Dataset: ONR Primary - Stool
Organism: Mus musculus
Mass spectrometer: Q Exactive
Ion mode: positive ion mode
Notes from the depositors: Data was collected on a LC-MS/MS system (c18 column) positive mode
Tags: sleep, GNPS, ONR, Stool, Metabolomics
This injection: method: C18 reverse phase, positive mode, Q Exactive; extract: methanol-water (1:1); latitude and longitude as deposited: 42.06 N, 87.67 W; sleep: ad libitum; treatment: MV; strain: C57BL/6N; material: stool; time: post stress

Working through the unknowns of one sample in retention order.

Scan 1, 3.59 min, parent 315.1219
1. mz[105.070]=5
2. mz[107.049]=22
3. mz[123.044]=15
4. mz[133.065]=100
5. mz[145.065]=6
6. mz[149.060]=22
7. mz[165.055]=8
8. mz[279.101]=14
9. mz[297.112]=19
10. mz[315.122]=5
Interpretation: Precursor loses H2O to 297.112, 2 H2O to 279.101. Fragments: 297.112 C18H17O4+, 149.060 C9H9O2+, 133.065 C9H9O+, 107.049 C7H7O+. [M+H]+ of C18H18O5; a weak lead is 6-Hydroxyenterolactone, O=C1OCC(Cc2cccc(O)c2)C1Cc1cc(O)ccc1O or something close to it. Class: Furanoid lignans. Confidence 0.52.
Chance of each structure for C18H18O5 [M+H]+: 5-Hydroxyenterolactone, O=C1OCC(Cc2cccc(O)c2)C1Cc1cc(O)cc(O)c1, p=0.26; 4'-Hydroxyenterolactone, O=C1OCC(Cc2ccc(O)c(O)c2)C1Cc1cccc(O)c1, p=0.10; 4-Hydroxyenterolactone, O=C1OCC(Cc2cccc(O)c2)C1Cc1ccc(O)c(O)c1, p=0.08; 6'-Hydroxyenterolactone, O=C1OCC(Cc2cc(O)ccc2O)C1Cc1cccc(O)c1, p=0.04; 6-Hydroxyenterolactone, O=C1OCC(Cc2cccc(O)c2)C1Cc1cc(O)ccc1O, p=0.04; none of these, p=0.48

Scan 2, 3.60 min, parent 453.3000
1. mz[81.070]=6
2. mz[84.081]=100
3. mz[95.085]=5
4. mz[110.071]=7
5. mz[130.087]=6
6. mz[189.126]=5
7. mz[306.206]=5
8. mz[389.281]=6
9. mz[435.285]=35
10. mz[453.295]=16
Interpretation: Low-mass fragments fit 110.071 C5H8N3+, 84.081 C5H10N+, 81.070 C6H9+. Commonly read as 84.081 (lysine or pipecolate immonium), though other structures fit.

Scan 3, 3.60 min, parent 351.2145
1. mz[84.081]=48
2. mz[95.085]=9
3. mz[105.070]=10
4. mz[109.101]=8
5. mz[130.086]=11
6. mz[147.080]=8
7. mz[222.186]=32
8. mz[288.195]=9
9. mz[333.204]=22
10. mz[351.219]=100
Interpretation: Precursor loses H2O to 333.204. Low-mass fragments fit 130.086 C6H12NO2+, 105.070 C8H9+, 84.081 C5H10N+. Commonly read as 84.081 (lysine or pipecolate immonium), though other structures fit.

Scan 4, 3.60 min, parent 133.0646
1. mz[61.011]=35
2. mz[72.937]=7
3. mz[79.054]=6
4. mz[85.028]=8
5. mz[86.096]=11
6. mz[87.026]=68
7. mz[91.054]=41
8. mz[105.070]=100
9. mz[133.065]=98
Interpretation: Precursor loses CO to 105.070, C2H2O to 91.054. Low-mass fragments fit 105.070 C8H9+, 91.054 C7H7+, 86.096 C5H12N+. Commonly read as 91.054 (benzyl or tropylium), though other structures fit.

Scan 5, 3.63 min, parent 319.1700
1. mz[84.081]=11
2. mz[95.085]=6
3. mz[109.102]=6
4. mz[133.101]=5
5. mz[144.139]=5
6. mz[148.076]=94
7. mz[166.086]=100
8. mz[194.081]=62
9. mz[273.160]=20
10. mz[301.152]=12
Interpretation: Low-mass fragments fit 109.102 C8H13+, 95.085 C7H11+, 84.081 C5H10N+.

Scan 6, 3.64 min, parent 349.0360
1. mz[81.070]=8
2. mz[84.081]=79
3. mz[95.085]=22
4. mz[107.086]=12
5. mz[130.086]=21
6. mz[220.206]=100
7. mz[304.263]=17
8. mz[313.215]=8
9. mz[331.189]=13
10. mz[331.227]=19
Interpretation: The ion is C12H14KN4O4S+. Another ion of the same compound would help confirm this.

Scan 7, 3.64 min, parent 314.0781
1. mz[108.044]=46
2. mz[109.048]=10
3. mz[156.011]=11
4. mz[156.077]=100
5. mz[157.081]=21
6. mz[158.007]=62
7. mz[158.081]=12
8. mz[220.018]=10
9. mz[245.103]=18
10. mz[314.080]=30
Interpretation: Low-mass fragments fit 158.081 C7H12NO3+, 156.077 C6H10N3O2+, 108.044 C6H6NO+.

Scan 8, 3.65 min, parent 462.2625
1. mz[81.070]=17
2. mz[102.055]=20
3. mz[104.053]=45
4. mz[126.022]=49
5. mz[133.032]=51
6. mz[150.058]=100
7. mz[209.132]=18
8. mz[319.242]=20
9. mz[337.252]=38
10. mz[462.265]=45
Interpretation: Tentative composition C29H36NO4+. May be an in-source fragment. Some main peaks are unassigned, so the spectrum may be mixed.

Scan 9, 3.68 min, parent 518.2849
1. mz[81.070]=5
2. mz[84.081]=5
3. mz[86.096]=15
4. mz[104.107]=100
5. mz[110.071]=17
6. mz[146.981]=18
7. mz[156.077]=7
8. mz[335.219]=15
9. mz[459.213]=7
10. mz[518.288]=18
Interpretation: Fragments: 459.213 C20H37NaO8P+, 335.219 C18H32NaO4+, 146.981 C2H5NaO4P+, 104.107 C5H14NO+, 86.096 C5H12N+, 84.081 C5H10N+. Ion C23H46NNaO8P+, likely [M+Na]+ of C23H46NO8P; structure open. Class: Glycerophospholipids. Confidence 0.80.

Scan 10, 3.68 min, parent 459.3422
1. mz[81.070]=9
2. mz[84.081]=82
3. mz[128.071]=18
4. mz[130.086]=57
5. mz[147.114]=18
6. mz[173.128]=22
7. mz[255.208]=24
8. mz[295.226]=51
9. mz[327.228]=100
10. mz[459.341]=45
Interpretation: Assigned ions: 327.228 C17H31N2O4+, 295.226 C18H31O3+, 255.208 C14H27N2O2+, 173.128 C8H17N2O2+, 130.086 C6H12NO2+, 84.081 C5H10N+. Ion C24H47N2O6+, likely [M+H]+ of C24H46N2O6; structure open. Class: Carboxylic acids and derivatives. Confidence 0.74.

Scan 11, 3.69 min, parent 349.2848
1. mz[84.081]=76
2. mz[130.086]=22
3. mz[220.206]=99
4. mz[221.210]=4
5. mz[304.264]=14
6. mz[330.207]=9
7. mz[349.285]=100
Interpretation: Precursor loses CH3NO to 304.264. Low-mass fragments fit 130.086 C6H12NO2+, 84.081 C5H10N+. Commonly read as 84.081 (lysine or pipecolate immonium), though other structures fit. Tentative formulas, best first: C21H37N2O2+ (75% of fragment height). If right, neutral C21H36N2O2, [M+H]+.

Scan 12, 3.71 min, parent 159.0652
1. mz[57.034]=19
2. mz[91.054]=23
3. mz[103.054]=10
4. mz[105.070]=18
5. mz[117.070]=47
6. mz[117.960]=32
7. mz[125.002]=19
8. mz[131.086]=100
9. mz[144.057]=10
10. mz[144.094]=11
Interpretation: Tentative composition C7H11O4+. This scan alone may not settle the call.

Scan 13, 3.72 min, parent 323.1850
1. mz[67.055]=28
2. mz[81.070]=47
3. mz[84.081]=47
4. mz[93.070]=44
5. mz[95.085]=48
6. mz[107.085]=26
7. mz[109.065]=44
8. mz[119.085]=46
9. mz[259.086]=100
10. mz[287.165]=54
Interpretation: Precursor loses 2 H2O to 287.165. Low-mass fragments fit 95.085 C7H11+, 84.081 C5H10N+, 81.070 C6H9+. Commonly read as 84.081 (lysine or pipecolate immonium), though other structures fit.

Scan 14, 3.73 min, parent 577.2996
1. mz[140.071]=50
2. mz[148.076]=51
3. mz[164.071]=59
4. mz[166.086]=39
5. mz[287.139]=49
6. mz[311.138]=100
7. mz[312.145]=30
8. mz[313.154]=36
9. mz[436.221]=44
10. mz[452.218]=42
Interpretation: Fragments: 311.138 C18H19N2O3+, 164.071 C9H10NO2+, 148.076 C9H10NO+, 140.071 C7H10NO2+. Tentative composition C32H41N4O6+. Confidence 0.58.

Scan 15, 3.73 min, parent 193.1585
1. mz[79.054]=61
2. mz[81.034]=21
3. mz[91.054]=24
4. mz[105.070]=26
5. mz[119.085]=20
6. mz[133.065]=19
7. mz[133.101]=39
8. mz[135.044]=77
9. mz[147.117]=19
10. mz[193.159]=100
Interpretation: Precursor loses C2H6O to 147.117. The ion is C13H21O+. Confidence 0.99.

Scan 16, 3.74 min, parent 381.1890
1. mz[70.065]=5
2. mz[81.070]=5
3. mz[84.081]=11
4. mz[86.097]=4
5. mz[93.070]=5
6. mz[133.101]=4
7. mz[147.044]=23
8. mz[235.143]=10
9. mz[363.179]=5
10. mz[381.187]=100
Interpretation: Precursor loses H2O to 363.179. Low-mass fragments fit 84.081 C5H10N+, 81.070 C6H9+, 70.065 C4H8N+. Commonly read as 84.081 (lysine or pipecolate immonium), 70.065 (proline immonium), though other structures fit.

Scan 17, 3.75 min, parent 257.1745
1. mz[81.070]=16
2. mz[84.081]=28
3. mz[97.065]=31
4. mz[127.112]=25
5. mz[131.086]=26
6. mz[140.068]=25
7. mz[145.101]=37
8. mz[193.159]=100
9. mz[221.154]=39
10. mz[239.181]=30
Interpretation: Precursor loses 2 H2O to 221.154, CH2O2 + H2O to 193.159. Low-mass fragments fit 127.112 C8H15O+, 97.065 C6H9O+, 84.081 C5H10N+. Commonly read as 84.081 (lysine or pipecolate immonium), though other structures fit.

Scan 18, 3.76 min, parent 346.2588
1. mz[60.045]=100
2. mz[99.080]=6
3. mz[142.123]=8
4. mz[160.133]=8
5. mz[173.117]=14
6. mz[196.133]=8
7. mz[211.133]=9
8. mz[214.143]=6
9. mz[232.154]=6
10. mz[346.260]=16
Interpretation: Tentative composition C18H36NO5+. This scan alone may not settle the call. Confidence 0.64.

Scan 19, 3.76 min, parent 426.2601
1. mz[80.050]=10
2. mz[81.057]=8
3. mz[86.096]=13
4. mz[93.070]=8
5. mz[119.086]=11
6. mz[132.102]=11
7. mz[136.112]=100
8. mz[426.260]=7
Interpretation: Low-mass fragments fit 136.112 C9H14N+, 132.102 C6H14NO2+, 86.096 C5H12N+. Tentative formulas, best first: C21H36N3O6+ (96% of fragment height).

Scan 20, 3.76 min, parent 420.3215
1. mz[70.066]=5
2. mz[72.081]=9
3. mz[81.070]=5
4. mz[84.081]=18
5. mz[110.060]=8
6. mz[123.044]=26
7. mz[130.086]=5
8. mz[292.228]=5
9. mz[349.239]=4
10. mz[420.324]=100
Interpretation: Tentative composition C24H42N3O3+. This scan alone may not settle the call. Confidence 0.73.

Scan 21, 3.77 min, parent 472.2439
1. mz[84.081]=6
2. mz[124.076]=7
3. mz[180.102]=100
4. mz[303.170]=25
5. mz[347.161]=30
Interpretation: Tentative composition C25H34N3O6+. Another ion of the same compound would help confirm this. Confidence 0.77.

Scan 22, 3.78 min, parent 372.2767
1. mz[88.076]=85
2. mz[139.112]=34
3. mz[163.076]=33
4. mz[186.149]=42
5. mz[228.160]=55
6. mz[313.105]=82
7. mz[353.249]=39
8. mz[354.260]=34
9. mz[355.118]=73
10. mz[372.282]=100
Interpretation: Low-mass fragments fit 139.112 C9H15O+, 88.076 C4H10NO+.

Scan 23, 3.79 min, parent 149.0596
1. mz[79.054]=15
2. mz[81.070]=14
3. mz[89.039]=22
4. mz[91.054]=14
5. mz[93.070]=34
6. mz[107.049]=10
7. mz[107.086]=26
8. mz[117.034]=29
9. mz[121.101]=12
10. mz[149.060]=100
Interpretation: Precursor loses CH4O to 117.034, C2H2O to 107.049, C2H4O2 to 89.039. Peaks explained: 117.034 C8H5O+, 93.070 C7H9+, 89.039 C7H5+. Tentative composition C9H9O2+. Confidence 0.88.

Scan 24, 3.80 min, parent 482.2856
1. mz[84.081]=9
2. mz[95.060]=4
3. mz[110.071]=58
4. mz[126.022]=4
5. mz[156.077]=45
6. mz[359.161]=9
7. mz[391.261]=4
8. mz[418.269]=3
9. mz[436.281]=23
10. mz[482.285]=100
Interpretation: Precursor loses CH2O2 to 436.281. Ion C24H40N3O7+, likely [M+H]+ of C24H39N3O7; structure open. This scan alone may not settle the call. Confidence 0.73.

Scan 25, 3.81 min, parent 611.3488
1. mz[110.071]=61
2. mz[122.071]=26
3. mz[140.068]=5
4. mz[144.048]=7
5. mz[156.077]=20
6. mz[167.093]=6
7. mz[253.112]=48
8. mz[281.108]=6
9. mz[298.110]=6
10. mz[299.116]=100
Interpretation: Low-mass fragments fit 122.071 C6H8N3+, 110.071 C5H8N3+. Commonly read as 110.071 (histidine immonium), though other structures fit.

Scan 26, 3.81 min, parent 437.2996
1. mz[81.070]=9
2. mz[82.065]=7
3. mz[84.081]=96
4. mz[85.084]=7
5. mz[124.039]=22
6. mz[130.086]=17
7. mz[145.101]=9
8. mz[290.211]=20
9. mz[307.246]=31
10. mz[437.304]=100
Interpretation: Low-mass fragments fit 145.101 C11H13+, 124.039 C6H6NO2+, 84.081 C5H10N+. Commonly read as 84.081 (lysine or pipecolate immonium), though other structures fit.

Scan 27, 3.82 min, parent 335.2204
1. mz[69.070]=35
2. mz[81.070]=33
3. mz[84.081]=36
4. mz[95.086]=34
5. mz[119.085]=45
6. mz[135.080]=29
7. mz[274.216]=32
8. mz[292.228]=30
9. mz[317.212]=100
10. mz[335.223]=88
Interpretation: Low-mass fragments fit 119.085 C9H11+, 84.081 C5H10N+, 69.070 C5H9+. Commonly read as 84.081 (lysine or pipecolate immonium), though other structures fit.

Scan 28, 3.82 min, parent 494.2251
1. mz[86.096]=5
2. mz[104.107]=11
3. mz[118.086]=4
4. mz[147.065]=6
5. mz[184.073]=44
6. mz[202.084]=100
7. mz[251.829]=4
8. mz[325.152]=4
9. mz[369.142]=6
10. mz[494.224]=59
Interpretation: Low-mass fragments fit 104.107 C5H14NO+, 86.096 C5H12N+.

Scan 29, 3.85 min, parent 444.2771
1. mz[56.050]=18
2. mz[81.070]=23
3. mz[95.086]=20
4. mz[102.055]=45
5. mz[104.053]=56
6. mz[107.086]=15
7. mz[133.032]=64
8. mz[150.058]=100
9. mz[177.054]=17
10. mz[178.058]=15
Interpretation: Tentative formulas, best first: C23H42NO5S+ (88% of fragment height). Assuming C23H42NO5S+: peaks explained: 150.058 C5H12NO2S+, 133.032 C5H9O2S+.

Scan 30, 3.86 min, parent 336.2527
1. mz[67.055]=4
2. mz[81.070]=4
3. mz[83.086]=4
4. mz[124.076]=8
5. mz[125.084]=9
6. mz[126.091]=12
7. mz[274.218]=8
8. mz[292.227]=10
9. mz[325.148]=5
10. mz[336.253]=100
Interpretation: Peaks explained: 292.227 C18H30NO2+, 126.091 C7H12NO+, 124.076 C7H10NO+, 83.086 C6H11+. Ion C20H34NO3+, likely [M+H]+ of C20H33NO3; structure open. Confidence 0.78.

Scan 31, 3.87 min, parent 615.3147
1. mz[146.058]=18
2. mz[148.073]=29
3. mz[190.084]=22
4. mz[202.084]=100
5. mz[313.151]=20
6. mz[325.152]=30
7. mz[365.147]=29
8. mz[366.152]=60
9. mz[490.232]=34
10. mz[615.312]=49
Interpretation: Tentatively Urobilinogen, CCC1=C(C)C(Cc2[nH]c(Cc3[nH]c(CC4NC(=O)C(C)=C4CC)c(C)c3CCC(=O)O)c(CCC(=O)O)c2C)NC1=O (C33H44N4O6, [M+Na]+). Class: Tetrapyrroles and derivatives. Confidence 0.61.
Chance of each structure for C33H44N4O6 [M+Na]+: Urobilinogen, CCC1=C(C)C(Cc2[nH]c(Cc3[nH]c(CC4NC(=O)C(C)=C4CC)c(C)c3CCC(=O)O)c(CCC(=O)O)c2C)NC1=O, p=0.61; CCC1=C(C)C(Cc2[nH]c(Cc3[nH]c(CC4NC(=O)C(CC)=C4C)c(C)c3CCC(=O)O)c(CCC(=O)O)c2C)NC1=O, p=0.04; none of these, p=0.35

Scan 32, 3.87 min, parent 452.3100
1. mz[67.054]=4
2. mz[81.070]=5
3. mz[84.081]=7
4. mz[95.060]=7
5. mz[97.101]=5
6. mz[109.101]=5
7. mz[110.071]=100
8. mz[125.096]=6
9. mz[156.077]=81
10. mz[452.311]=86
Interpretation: Low-mass fragments fit 156.077 C6H10N3O2+, 110.071 C5H8N3+, 84.081 C5H10N+. Commonly read as 110.071 (histidine immonium), though other structures fit.

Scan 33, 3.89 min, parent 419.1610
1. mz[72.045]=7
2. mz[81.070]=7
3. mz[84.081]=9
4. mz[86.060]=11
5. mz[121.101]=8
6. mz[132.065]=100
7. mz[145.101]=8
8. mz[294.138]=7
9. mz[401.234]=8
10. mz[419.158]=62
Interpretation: Low-mass fragments fit 132.065 C5H10NO3+, 86.060 C4H8NO+, 84.081 C5H10N+.

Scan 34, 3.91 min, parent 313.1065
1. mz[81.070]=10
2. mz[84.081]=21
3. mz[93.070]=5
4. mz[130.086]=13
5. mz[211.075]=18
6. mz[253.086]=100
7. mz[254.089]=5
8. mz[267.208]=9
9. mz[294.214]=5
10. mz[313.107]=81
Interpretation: Precursor loses C2H4O2 to 253.086. Low-mass fragments fit 130.086 C6H12NO2+, 84.081 C5H10N+, 81.070 C6H9+. Commonly read as 84.081 (lysine or pipecolate immonium), though other structures fit. Tentative formulas, best first: C10H21N2O7S+ (87% of fragment height).
